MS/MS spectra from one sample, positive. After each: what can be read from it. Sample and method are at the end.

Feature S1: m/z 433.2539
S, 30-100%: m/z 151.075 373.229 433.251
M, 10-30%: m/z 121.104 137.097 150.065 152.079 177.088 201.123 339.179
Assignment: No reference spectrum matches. Formula: undetermined. Fragments with one fitting formula: 137.097 C9H13O+. RT 11.4 min.

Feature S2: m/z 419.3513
S, 30-100%: m/z 153.054 [C8H9O3+]
M, 10-30%: m/z 419.347
W, 0-10%: m/z 125.061 141.055 [C7H9O3+] 154.058 155.079 203.049 221.051 309.194 378.163
Assignment: Ion C27H47O3+, likely [M+H]+ of C27H46O3; structure open. This scan alone may not settle the call. Estimated probability 0.71. RT 14.2 min.

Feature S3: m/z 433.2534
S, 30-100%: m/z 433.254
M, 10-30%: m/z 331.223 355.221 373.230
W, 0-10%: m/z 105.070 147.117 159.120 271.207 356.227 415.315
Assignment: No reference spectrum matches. Formula: undetermined. Fragments with one fitting formula: 147.117 C11H15+, 105.070 C8H9+. RT 9.3 min.

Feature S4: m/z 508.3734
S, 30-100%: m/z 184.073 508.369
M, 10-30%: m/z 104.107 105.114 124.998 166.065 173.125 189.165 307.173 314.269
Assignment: Tentative composition C26H55NO6P+. RT 9.7 min.

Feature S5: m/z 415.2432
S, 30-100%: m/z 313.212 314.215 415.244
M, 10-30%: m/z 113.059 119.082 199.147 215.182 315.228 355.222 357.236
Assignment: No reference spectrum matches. Formula: undetermined. Losses from the precursor: C2H4O2 to 355.222. RT 9.4 min.

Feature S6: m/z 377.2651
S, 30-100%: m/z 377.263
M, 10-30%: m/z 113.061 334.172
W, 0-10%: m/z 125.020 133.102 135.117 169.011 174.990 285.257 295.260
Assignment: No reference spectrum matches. Formula: undetermined. Fragments with one fitting formula: 135.117 C10H15+, 133.102 C10H13+. RT 12.1 min.

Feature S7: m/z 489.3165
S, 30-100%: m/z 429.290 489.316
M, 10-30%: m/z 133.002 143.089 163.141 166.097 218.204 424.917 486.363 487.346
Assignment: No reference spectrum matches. Formula: undetermined. RT 13.2 min.

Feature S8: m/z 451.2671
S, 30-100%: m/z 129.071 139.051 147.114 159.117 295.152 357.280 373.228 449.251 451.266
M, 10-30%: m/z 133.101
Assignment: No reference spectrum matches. Formula: undetermined. Fragments with one fitting formula: 159.117 C12H15+, 133.101 C10H13+, 129.071 C10H9+. RT 7.8 min.

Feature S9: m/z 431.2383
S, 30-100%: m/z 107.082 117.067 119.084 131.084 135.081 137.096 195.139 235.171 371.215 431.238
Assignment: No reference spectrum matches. Formula: undetermined. RT 8.6 min.

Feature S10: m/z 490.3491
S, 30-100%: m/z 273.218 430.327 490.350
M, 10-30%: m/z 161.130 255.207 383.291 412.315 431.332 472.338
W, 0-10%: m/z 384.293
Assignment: Ion formula C29H48NO5+; adduct and structure open. This scan alone may not settle the call. RT 6.8 min.

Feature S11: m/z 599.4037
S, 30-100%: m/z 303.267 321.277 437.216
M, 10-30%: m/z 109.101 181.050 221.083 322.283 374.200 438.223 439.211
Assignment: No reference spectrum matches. Formula: undetermined. Fragments with one fitting formula: 109.101 C8H13+. RT 12.0 min.

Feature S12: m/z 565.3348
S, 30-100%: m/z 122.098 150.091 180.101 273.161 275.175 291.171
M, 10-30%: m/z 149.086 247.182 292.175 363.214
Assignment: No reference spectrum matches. Formula: undetermined. RT 7.4 min.

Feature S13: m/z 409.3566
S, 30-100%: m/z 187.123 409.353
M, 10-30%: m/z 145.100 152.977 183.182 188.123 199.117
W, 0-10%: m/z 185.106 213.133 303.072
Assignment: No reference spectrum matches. Tentative formulas, best first: C28H45N2+ (34% of fragment height). RT 15.1 min.

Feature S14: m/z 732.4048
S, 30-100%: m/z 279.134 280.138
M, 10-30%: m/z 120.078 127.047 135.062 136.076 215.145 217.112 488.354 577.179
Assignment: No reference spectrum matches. Formula: undetermined. RT 7.0 min.

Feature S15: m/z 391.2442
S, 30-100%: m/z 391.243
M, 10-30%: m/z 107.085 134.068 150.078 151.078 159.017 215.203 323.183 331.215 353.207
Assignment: Tentative composition C21H36NaO5+. This scan alone may not settle the call. Some main peaks are unassigned, so the spectrum may be mixed. RT 10.1 min.

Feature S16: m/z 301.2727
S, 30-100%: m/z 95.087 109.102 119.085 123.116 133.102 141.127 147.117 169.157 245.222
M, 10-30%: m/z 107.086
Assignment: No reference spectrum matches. Tentative formulas, best first: C18H37O3+ (67% of fragment height). Top candidate: [M+H]+ of C18H36O3. If C18H37O3+: peaks explained: 147.117 C11H15+, 141.127 C9H17O+, 133.102 C10H13+, 123.116 C9H15+, 119.085 C9H11+, 109.102 C8H13+, 107.086 C8H11+, 95.087 C7H11+. RT 10.6 min.

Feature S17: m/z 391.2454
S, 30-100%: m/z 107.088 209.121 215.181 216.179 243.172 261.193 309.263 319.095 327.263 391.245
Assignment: Tentative composition C23H35O5+. Some main peaks are unassigned, so the spectrum may be mixed. RT 7.3 min.

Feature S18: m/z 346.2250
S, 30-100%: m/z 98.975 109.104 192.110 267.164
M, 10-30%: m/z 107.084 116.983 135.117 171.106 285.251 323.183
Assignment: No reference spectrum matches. Formula: undetermined. Fragments with one fitting formula: 135.117 C10H15+. RT 9.2 min.

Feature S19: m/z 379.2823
S, 30-100%: m/z 95.089 107.089 109.103 119.087 121.102 [C9H13+] 131.085 [C10H11+] 133.101 [C10H13+] 147.116 [C11H15+] 185.131 [C14H17+] 283.240 [C21H31+]
Assignment: Ion formula C23H39O4+; adduct and structure open. This scan alone may not settle the call. Estimated probability 0.98. RT 9.5 min.

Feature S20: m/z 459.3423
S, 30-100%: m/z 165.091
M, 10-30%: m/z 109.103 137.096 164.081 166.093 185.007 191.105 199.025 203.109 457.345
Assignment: Tentative composition C29H47O4+. This scan alone may not settle the call. Some main peaks are unassigned, so the spectrum may be mixed. RT 12.9 min.

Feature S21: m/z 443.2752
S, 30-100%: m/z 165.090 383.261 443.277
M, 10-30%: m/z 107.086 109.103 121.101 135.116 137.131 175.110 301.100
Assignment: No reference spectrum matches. Formula: undetermined. Fragments with one fitting formula: 121.101 C9H13+, 107.086 C8H11+. RT 12.5 min.

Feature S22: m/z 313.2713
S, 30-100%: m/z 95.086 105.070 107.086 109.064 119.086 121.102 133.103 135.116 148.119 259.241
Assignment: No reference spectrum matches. Tentative formulas, best first: C19H37O3+ (64% of fragment height). Losses from the precursor: 3 H2O to 259.241. Fragments with one fitting formula: 107.086 C8H11+, 105.070 C8H9+, 95.086 C7H11+. RT 9.7 min.

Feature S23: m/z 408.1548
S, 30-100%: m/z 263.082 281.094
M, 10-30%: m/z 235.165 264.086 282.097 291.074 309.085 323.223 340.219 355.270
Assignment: Ion formula C22H22N3O5+; adduct and structure open. This scan alone may not settle the call. RT 7.1 min.

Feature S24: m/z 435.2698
S, 30-100%: m/z 435.270 [precursor]
M, 10-30%: m/z 375.249 [C21H36NaO4+] 433.254
W, 0-10%: m/z 107.085 [C8H11+] 119.086 [C9H11+] 303.121 331.222 [C19H32NaO3+] 333.240 334.239 357.236
Assignment: Tentative composition C23H40NaO6+. Estimated probability 0.55. RT 8.3 min.

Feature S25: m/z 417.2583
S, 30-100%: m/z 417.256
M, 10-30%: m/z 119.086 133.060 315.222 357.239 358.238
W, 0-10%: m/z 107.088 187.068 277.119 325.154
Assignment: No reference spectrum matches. Formula: undetermined. Losses from the precursor: C2H4O2 to 357.239. Fragments with one fitting formula: 119.086 C9H11+. RT 9.1 min.

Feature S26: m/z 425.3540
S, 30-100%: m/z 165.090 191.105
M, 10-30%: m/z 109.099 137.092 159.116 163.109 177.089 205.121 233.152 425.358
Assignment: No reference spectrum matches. Formula: undetermined. RT 14.5 min.

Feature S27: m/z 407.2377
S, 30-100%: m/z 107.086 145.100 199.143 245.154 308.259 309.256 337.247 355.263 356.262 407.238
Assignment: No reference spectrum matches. Formula: undetermined. Fragments with one fitting formula: 107.086 C8H11+. RT 7.9 min.

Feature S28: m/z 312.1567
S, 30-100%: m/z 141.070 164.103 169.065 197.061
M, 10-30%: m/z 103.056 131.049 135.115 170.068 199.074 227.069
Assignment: Tentatively Piperettine, O=C(C=CC=CC=Cc1ccc2c(c1)OCO2)N1CCCCC1 (C19H21NO3, [M+H]+). RT 8.6 min.

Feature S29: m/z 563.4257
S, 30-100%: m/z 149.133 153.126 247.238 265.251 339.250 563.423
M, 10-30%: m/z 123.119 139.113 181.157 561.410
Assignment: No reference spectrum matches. Formula: undetermined. Fragments with one fitting formula: 149.133 C11H17+, 139.113 C9H15O+. RT 12.7 min.

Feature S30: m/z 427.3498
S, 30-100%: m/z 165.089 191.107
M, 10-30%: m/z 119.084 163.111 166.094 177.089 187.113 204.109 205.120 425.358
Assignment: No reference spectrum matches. Formula: undetermined. RT 14.3 min.

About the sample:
Source: Homo sapiens
Instrument: maXis
Study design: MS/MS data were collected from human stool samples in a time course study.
Method: maXis instrument, MS/MS
Material: stool
Title: Human Stool Study from Human Stool
